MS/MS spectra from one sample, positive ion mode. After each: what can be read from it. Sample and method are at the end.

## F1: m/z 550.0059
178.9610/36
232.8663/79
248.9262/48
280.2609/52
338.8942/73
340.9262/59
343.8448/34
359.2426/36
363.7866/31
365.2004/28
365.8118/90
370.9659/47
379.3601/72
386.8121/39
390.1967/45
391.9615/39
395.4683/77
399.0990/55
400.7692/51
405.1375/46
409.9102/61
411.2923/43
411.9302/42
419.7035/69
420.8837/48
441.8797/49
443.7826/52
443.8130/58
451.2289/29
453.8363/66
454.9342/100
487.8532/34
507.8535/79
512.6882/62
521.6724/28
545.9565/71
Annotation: Reads as inorganic or metal-containing ion. Confidence 0.65. Eluted at 12.4 min.

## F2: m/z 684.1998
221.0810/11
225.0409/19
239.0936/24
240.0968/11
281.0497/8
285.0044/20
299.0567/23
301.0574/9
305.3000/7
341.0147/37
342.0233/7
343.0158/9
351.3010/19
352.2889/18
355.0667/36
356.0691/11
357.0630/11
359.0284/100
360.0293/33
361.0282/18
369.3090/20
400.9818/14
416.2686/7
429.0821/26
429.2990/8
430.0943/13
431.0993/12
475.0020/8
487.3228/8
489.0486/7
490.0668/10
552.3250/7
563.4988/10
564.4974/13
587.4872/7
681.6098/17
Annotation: Reads as siloxane background ion. Confidence 0.95. Eluted at 11.8 min.

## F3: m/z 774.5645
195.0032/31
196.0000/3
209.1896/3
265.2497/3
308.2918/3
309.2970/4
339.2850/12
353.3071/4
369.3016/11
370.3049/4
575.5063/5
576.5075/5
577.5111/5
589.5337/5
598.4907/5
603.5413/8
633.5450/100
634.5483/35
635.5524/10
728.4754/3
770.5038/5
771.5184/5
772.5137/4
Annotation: Tentatively CCCCCCC=CCCCCCCCCCC(=O)NCCOP(=O)(O)OCC(COC(=O)CCCCCCCCCCCCCC)OC(=O)CCC or a related isomer (C42H80NO9P, [M+H]+). Likely class: Glycerophospholipids. Confidence 0.50. Eluted at 12.1 min.
Peak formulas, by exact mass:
- 369.3016 = C25H39NO+•
- 633.5450 = C40H73O5+ (C2H8NO4P lost)

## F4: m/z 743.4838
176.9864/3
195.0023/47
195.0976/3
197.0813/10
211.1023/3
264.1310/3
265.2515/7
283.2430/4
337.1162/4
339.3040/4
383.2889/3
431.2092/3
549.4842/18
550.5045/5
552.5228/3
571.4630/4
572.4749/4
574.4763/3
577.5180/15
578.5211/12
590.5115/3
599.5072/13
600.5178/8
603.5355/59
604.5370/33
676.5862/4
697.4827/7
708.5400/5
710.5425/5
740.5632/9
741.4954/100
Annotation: Ion formula probably C38H73NaO10P+. Eluted at 11.8 min.

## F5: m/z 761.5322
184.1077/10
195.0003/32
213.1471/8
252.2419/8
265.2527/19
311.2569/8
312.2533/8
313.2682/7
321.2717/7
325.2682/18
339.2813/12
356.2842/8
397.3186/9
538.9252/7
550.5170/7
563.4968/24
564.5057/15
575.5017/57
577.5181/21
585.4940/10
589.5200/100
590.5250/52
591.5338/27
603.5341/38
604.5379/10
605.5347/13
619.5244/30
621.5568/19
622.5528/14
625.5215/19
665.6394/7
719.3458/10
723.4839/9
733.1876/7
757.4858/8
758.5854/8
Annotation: C41H78O10P+; most likely C41H77O10P as [M+H]+. No structure assigned. Likely class: Glycerophospholipids. Confidence 0.80. Eluted at 12.2 min.
Peak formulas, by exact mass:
- 265.2527 = C18H33O+
- 311.2569 = C19H35O3+
- 575.5017 = C37H67O4+ (C4H11O6P lost)
- 577.5181 = C37H69O4+ (C4H9O6P lost)
- 589.5200 = C38H69O4+ (C3H9O6P lost)
- 590.5250 = C38H70O4+•
- 591.5338 = C38H71O4+ (C3H7O6P lost)
- 603.5341 = C39H71O4+ (C2H7O6P lost)
- 605.5347 = C35H73O7+ (C6H5O3P lost)

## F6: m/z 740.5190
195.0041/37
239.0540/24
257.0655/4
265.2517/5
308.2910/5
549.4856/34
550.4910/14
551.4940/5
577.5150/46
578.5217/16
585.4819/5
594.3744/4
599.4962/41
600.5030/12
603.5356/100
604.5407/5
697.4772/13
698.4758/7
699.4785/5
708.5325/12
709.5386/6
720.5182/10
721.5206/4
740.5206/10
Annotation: A weak lead: PE 34:1, C39H76NO8P, [M+Na]+. Confidence 0.55. Eluted at 12.1 min.
Peak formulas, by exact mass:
- 265.2517 = C18H33O+
- 308.2910 = C18H39NNaO+
- 577.5150 = C35H70NaO4+ (C4H6NO4P lost)
- 697.4772 = C37H71NaO8P+ (C2H5N lost)
- 698.4758 = C36H70NNaO8P+ (C3H6 lost)

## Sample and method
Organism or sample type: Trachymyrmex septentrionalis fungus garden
MS platform: maXis
Method: C18 reversed phase, ESI, maXis Q-TOF
Material: fungus garden
Extract: dichloromethane/methanol
Dataset: NSF T septentrionalis Fungus Gardens Extracts 01
